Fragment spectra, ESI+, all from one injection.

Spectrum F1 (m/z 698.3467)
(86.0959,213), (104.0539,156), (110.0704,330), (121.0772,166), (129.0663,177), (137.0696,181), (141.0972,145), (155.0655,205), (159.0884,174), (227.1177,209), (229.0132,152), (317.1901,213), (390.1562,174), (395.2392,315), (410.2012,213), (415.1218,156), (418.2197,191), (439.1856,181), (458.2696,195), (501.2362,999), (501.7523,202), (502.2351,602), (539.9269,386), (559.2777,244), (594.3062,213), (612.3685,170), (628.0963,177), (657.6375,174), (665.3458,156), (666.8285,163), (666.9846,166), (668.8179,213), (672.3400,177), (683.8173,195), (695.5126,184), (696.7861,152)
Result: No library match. No formula scored well. By mass alone: 129.0663 C5H9N2O2+, 86.0959 C5H12N+. Commonly read as 86.0959 (leucine or isoleucine immonium), though other structures fit. tR 3.9 min.

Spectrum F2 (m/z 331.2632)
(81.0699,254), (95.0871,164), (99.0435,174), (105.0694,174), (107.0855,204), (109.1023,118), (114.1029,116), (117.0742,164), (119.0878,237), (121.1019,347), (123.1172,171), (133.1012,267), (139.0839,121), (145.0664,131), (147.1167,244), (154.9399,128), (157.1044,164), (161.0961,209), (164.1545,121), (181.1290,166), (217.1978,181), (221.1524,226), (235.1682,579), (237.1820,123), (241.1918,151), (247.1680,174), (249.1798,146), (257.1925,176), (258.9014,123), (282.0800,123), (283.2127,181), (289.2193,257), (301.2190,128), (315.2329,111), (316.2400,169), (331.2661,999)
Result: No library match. No formula scored well. By mass alone: 147.1167 C11H15+, 133.1012 C10H13+, 123.1172 C9H15+, 121.1019 C9H13+, 114.1029 C5H12N3+, 107.0855 C8H11+, 105.0694 C8H9+, 81.0699 C6H9+. tR 7.6 min.

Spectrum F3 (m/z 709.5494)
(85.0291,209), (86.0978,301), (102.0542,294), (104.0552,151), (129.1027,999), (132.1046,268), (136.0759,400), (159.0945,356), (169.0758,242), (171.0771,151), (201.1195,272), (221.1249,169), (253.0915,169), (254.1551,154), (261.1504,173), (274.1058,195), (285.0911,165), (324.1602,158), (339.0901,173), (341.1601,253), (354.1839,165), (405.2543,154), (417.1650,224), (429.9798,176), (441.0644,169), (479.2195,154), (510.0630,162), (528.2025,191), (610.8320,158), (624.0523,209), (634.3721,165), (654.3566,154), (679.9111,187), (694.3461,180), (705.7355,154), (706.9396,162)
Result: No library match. No formula scored well. By mass alone: 136.0759 C8H10NO+, 129.1027 C6H13N2O+, 85.0291 C4H5O2+. Commonly read as 136.0759 (tyrosine immonium), though other structures fit. tR 4.6 min.

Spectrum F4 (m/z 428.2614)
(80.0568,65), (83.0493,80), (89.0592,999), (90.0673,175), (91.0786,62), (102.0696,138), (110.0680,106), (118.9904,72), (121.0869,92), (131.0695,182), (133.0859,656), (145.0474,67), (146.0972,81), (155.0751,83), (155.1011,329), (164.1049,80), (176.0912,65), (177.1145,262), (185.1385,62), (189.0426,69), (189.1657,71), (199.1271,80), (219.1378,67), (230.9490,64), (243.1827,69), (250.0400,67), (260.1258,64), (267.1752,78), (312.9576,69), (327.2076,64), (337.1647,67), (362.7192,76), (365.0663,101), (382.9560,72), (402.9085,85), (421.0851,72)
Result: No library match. No formula scored well. By mass alone: 146.0972 C10H12N+, 133.0859 C6H13O3+, 89.0592 C4H9O2+, 83.0493 C5H7O+. Commonly read as 133.0859 (polyethylene glycol unit), 89.0592 (polyethylene glycol unit), though other structures fit. tR 4.0 min.

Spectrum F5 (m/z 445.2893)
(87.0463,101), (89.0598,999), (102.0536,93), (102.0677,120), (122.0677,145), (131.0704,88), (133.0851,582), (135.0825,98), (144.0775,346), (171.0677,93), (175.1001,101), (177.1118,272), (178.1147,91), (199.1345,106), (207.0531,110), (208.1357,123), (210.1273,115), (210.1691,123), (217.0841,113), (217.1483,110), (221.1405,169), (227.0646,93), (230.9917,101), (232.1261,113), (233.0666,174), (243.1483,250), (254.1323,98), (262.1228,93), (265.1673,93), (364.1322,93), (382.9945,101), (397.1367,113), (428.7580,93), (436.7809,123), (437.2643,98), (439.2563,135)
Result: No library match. No formula scored well. By mass alone: 131.0704 C6H11O3+, 89.0598 C4H9O2+. Commonly read as 89.0598 (polyethylene glycol unit), though other structures fit. tR 4.0 min.

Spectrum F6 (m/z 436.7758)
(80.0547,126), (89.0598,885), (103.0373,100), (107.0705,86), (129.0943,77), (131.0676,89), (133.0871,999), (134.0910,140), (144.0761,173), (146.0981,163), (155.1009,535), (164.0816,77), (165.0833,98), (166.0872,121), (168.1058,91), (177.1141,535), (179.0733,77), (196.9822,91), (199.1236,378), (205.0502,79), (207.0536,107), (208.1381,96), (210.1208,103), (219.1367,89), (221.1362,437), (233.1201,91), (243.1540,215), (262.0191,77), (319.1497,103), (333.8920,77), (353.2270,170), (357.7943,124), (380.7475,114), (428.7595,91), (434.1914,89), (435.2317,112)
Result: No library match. No formula scored well. By mass alone: 107.0705 C4H11O3+, 89.0598 C4H9O2+. Commonly read as 89.0598 (polyethylene glycol unit), though other structures fit. tR 4.0 min.

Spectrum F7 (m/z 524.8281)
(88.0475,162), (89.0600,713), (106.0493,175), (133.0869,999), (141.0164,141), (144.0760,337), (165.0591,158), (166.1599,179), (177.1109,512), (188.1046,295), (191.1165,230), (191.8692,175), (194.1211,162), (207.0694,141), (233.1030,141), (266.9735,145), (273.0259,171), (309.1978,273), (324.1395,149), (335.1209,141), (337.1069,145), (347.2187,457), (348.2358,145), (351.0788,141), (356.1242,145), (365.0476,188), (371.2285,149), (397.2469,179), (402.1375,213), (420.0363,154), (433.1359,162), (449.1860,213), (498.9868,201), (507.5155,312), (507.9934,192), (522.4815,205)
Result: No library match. No formula scored well. By mass alone: 166.1599 C11H20N+, 106.0493 C3H8NO3+, 89.0600 C4H9O2+. Commonly read as 89.0600 (polyethylene glycol unit), though other structures fit. tR 4.3 min.

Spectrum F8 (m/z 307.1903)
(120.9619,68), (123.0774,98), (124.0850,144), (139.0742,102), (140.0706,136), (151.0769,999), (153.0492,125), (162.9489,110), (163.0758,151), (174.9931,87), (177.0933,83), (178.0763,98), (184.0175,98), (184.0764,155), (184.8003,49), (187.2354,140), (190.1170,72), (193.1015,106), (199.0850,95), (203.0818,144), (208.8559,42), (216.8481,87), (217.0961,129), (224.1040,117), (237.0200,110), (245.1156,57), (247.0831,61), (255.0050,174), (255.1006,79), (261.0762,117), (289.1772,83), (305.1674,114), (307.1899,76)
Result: The ion is C18H27O4+. This scan alone may not settle the call. Some main peaks are unassigned, so the spectrum may be mixed. tR 5.1 min.

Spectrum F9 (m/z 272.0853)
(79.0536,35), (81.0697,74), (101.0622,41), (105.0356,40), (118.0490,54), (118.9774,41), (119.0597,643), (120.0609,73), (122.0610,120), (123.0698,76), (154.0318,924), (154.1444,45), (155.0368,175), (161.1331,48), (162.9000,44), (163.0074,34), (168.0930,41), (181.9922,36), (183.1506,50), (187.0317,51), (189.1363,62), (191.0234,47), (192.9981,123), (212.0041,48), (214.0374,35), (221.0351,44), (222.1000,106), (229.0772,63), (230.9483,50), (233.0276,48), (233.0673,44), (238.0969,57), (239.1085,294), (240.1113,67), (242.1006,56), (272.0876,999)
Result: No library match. No formula scored well. tR 3.8 min.

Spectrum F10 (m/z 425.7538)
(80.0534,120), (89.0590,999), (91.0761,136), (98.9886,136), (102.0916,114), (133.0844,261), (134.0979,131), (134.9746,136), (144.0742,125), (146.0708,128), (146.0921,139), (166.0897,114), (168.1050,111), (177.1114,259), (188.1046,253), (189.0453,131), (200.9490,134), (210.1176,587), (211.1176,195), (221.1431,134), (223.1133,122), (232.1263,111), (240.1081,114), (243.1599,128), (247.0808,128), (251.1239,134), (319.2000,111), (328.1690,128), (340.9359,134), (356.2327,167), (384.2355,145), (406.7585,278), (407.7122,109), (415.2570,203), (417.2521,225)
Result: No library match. No formula scored well. By mass alone: 146.0921 C5H12N3O2+, 146.0708 C8H8N3+, 102.0916 C5H12NO+, 91.0761 C4H11O2+. tR 3.9 min.

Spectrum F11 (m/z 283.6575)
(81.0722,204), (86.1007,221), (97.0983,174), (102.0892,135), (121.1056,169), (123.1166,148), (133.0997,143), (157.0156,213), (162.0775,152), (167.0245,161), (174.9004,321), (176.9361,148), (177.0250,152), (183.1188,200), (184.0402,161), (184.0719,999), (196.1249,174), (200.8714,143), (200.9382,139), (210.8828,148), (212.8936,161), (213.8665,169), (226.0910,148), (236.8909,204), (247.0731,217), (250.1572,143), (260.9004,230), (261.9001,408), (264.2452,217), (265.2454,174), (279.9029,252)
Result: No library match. No formula scored well. tR 8.3 min.

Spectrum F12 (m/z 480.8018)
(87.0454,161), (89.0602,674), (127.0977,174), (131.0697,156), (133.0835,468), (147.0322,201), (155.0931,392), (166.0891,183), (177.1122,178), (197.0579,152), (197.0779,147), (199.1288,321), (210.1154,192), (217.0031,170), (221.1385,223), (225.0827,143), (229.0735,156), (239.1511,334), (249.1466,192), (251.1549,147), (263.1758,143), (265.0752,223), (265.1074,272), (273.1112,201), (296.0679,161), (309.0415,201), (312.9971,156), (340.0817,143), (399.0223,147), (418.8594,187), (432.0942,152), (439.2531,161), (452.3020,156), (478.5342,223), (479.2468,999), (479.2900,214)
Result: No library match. No formula scored well. By mass alone: 155.0931 C6H11N4O+, 127.0977 C5H11N4+, 89.0602 C4H9O2+. Commonly read as 89.0602 (polyethylene glycol unit), though other structures fit. tR 4.1 min.

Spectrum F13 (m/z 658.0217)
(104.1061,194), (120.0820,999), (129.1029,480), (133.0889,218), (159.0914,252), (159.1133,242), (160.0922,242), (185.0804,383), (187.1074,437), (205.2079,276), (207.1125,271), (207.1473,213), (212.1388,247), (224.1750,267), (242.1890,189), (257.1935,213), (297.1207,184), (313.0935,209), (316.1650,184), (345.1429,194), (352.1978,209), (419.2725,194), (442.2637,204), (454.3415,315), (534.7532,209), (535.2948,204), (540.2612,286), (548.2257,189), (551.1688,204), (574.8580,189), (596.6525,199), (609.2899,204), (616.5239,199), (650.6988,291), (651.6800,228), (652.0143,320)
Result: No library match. No formula scored well. By mass alone: 159.1133 C7H15N2O2+, 159.0914 C10H11N2+, 129.1029 C6H13N2O+. Commonly read as 159.0914 (tryptophan immonium), though other structures fit. tR 4.7 min.

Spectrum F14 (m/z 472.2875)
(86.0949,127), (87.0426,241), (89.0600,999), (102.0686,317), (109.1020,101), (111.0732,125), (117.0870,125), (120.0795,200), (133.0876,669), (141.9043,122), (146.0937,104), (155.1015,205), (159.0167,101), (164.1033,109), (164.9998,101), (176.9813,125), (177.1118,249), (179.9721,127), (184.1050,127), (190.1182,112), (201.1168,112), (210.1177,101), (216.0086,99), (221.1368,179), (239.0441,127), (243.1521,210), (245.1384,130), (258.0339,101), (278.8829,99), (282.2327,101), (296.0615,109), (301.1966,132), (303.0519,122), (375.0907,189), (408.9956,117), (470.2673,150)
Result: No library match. No formula scored well. By mass alone: 109.1020 C8H13+, 89.0600 C4H9O2+. Commonly read as 89.0600 (polyethylene glycol unit), though other structures fit. tR 4.1 min.

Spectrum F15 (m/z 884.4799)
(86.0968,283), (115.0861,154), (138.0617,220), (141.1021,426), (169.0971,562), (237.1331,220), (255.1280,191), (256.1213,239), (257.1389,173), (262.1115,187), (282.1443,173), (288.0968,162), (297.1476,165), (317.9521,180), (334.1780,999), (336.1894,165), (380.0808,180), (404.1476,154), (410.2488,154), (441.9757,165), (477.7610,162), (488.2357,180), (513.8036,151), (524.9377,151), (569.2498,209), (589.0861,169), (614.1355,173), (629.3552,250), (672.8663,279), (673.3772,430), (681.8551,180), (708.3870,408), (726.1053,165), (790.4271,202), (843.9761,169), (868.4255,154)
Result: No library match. No formula scored well. By mass alone: 115.0861 C5H11N2O+, 86.0968 C5H12N+. Commonly read as 86.0968 (leucine or isoleucine immonium), though other structures fit. tR 4.1 min.

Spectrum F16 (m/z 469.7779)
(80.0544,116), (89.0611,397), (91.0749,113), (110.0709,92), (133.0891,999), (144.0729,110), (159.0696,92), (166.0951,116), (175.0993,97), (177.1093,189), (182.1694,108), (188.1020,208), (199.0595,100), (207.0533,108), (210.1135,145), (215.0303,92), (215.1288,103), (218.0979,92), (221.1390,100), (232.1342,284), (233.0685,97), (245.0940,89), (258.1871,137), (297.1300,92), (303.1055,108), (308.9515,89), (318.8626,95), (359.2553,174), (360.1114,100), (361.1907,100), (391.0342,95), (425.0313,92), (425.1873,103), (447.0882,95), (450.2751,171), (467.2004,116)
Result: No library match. No formula scored well. By mass alone: 110.0709 C5H8N3+, 91.0749 C4H11O2+. tR 4.1 min.

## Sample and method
Species: Homo sapiens
Mass spectrometer: maXis 4G
Preparation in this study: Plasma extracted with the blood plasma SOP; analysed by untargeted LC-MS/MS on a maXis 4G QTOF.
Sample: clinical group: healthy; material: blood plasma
Data set: Nobel twin study blood plasma
